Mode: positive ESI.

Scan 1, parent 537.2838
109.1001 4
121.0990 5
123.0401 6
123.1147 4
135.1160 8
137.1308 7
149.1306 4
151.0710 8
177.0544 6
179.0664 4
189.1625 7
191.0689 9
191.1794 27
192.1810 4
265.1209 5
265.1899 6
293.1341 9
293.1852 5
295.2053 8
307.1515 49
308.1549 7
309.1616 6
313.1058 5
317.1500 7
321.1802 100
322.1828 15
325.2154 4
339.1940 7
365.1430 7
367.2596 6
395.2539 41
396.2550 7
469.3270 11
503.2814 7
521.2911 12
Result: Fragments with one fitting formula: 137.1308 C10H17+, 135.1160 C10H15+. RT 352 s.

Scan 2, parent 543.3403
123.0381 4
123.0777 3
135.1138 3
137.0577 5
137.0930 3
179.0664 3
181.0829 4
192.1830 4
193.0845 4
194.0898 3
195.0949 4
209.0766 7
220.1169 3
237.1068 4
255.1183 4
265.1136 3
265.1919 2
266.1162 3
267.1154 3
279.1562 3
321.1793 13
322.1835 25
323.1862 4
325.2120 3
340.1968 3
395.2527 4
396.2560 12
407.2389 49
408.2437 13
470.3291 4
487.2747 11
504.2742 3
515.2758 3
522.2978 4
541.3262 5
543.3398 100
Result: Neutral losses: C4H8 to 487.2747. RT 352 s.

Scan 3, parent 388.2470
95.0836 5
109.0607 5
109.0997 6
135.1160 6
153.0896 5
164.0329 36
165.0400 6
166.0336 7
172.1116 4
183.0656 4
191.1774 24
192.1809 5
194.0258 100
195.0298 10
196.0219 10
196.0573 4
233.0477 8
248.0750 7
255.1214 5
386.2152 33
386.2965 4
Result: Fragments with one fitting formula: 135.1160 C10H15+, 109.0997 C8H13+. RT 354 s.

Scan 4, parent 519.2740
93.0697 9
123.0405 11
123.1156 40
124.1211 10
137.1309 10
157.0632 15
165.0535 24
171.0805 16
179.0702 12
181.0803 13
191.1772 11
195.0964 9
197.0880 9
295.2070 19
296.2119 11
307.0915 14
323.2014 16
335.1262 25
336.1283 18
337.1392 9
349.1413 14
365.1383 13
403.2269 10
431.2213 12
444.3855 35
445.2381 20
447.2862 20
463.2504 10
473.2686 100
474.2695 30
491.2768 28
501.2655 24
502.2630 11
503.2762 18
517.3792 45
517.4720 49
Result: Neutral losses: CO to 491.2768. Fragments with one fitting formula: 137.1309 C10H17+, 123.1156 C9H15+, 93.0697 C7H9+. RT 357 s.

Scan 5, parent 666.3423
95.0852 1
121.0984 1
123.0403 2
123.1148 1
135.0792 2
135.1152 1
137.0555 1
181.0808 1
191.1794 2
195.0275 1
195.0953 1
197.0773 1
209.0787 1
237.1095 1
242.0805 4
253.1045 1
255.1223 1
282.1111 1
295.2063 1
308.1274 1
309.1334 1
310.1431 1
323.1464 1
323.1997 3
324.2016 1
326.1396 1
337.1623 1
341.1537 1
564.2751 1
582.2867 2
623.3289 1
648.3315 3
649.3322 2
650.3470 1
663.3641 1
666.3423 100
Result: Fragments with one fitting formula: 135.1152 C10H15+, 95.0852 C7H11+. RT 363 s.

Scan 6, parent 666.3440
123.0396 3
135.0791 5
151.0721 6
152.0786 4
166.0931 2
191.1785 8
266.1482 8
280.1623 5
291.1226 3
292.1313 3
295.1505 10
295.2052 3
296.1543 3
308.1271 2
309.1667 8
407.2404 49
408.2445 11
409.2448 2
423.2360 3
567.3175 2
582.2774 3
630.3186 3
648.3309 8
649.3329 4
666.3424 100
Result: Neutral losses: H2O to 648.3309. Formula candidates: C29H52N3O14+ (score 0.38, explains 89%). RT 364 s.

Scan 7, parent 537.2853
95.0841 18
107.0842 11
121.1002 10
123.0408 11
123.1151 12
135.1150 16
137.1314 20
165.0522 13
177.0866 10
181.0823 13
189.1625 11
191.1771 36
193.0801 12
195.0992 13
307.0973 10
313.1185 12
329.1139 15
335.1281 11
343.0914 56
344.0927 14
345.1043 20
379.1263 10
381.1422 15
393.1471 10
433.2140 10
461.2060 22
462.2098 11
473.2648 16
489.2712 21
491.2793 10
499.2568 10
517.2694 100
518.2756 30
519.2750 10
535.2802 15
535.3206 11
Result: Neutral losses: CH2O2 + H2O to 473.2648. Fragments with one fitting formula: 137.1314 C10H17+, 135.1150 C10H15+, 123.1151 C9H15+, 121.1002 C9H13+, 107.0842 C8H11+, 95.0841 C7H11+. RT 366 s.

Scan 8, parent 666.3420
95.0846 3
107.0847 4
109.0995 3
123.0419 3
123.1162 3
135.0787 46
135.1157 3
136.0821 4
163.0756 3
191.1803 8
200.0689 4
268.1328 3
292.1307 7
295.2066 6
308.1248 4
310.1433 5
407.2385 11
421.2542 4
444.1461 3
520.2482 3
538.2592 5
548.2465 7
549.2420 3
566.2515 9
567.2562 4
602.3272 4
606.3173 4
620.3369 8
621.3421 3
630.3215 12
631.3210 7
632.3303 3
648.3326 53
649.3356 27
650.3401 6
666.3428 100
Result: Fragments with one fitting formula: 135.1157 C10H15+, 123.1162 C9H15+, 109.0995 C8H13+, 107.0847 C8H11+, 95.0846 C7H11+. RT 366 s.

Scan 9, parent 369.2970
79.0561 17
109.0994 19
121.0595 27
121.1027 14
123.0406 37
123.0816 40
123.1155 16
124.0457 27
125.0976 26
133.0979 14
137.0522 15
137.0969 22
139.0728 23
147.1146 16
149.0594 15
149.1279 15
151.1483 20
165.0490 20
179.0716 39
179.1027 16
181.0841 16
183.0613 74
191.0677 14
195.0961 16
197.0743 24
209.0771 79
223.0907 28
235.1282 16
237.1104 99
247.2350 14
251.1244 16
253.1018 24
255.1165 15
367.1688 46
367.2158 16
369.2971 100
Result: Ion formula probably C22H41O4+. A better scan would help confirm this. RT 369 s.

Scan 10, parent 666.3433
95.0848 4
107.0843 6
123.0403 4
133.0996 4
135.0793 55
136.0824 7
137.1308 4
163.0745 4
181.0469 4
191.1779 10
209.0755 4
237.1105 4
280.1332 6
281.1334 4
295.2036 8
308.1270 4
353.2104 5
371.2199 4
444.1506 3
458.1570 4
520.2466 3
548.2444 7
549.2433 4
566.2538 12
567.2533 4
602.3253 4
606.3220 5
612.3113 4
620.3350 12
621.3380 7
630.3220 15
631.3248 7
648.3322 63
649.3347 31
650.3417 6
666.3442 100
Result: Neutral losses: CH2O2 to 620.3350. Fragments with one fitting formula: 137.1308 C10H17+, 133.0996 C10H13+, 107.0843 C8H11+, 95.0848 C7H11+. RT 370 s.

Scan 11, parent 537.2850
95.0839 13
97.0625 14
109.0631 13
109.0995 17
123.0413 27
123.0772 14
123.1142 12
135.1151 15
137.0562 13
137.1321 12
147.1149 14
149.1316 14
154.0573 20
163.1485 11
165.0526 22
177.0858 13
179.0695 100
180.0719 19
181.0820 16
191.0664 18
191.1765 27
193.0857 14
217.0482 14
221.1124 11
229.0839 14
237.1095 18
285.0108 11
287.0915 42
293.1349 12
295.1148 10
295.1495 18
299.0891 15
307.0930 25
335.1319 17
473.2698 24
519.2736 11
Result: Fragments with one fitting formula: 149.1316 C11H17+, 147.1149 C11H15+, 137.1321 C10H17+, 135.1151 C10H15+, 109.0995 C8H13+, 95.0839 C7H11+. RT 373 s.

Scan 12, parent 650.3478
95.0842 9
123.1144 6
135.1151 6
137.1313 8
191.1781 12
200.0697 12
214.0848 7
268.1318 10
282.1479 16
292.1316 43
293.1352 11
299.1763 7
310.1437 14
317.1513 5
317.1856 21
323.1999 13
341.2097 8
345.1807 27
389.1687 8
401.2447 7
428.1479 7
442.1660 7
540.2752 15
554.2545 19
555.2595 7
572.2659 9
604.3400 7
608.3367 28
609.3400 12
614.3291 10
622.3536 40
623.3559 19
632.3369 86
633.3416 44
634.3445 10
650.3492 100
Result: Fragments with one fitting formula: 137.1313 C10H17+, 135.1151 C10H15+, 95.0842 C7H11+. RT 376 s.

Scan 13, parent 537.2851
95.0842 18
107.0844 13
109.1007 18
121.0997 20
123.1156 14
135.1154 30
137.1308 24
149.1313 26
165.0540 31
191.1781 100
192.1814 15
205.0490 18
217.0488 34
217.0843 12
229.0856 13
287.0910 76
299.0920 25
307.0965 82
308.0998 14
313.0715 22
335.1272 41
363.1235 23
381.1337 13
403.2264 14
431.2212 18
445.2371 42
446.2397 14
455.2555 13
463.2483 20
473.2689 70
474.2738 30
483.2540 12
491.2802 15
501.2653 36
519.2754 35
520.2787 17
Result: Fragments with one fitting formula: 149.1313 C11H17+, 137.1308 C10H17+, 135.1154 C10H15+, 123.1156 C9H15+, 121.0997 C9H13+, 109.1007 C8H13+, 107.0844 C8H11+, 95.0842 C7H11+. RT 378 s.

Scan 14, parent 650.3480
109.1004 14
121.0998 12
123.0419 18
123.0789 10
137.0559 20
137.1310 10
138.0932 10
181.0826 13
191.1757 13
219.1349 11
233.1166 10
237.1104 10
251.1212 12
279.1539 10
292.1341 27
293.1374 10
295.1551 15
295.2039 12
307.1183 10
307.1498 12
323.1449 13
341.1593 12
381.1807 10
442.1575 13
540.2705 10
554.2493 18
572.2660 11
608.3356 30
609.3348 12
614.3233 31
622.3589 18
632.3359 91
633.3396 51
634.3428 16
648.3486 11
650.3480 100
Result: Neutral losses: H2O to 632.3359, 2 H2O to 614.3233, C2H2O to 608.3356. Fragments with one fitting formula: 137.1310 C10H17+, 121.0998 C9H13+, 109.1004 C8H13+. RT 384 s.

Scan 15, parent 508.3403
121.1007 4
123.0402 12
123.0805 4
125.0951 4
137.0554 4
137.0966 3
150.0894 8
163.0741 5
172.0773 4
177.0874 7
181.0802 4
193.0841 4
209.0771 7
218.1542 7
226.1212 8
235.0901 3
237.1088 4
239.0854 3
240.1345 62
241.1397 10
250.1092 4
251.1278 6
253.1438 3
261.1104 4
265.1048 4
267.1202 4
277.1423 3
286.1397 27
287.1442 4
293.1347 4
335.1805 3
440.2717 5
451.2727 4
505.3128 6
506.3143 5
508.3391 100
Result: Fragments with one fitting formula: 125.0951 C8H13O+, 121.1007 C9H13+. RT 389 s.

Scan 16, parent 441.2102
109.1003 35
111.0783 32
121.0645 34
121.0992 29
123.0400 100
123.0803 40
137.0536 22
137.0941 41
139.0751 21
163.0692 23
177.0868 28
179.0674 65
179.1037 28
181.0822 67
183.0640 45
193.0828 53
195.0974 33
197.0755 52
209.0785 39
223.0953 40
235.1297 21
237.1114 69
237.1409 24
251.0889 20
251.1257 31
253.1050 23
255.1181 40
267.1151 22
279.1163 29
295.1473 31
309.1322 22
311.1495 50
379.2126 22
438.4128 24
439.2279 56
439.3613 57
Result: Ion C20H34NaO9+, likely [M+Na]+ of C20H34O9; structure open. A better scan would help confirm this. Confidence 0.79. RT 390 s.
Peak assignments: 109.1003 C8H13+; 121.0645 C8H9O+; 123.0803 C8H11O+; 137.0941 C9H13O+; 139.0751 C8H11O2+; 177.0868 C9H14NaO2+; 179.0674 C8H12NaO3+; 179.1037 C9H16NaO2+; 181.0822 C8H14NaO3+; 183.0640 C9H11O4+; 193.0828 C9H14NaO3+; 195.0974 C9H16NaO3+; 209.0785 C11H13O4+; 223.0953 C12H15O4+; 235.1297 C12H20NaO3+; 237.1114 C13H17O4+; 251.1257 C14H19O4+ (loss of C6H15NaO5); 253.1050 C13H17O5+ (loss of C7H17NaO4); 255.1181 C11H20NaO5+ (loss of C9H14O4)

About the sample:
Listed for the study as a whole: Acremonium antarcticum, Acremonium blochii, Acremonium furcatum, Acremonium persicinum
MS platform: impact HD
Preparation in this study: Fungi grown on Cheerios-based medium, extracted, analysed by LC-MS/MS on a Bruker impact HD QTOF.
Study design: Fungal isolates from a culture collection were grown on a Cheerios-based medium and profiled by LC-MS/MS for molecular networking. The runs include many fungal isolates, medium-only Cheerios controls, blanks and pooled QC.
Medium: Cheerios-based medium
Method: LC-MS/MS, Bruker impact HD
Project: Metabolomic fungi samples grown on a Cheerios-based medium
Tags: Metabolomic, fungi, Microbes, Cheerios
MassIVE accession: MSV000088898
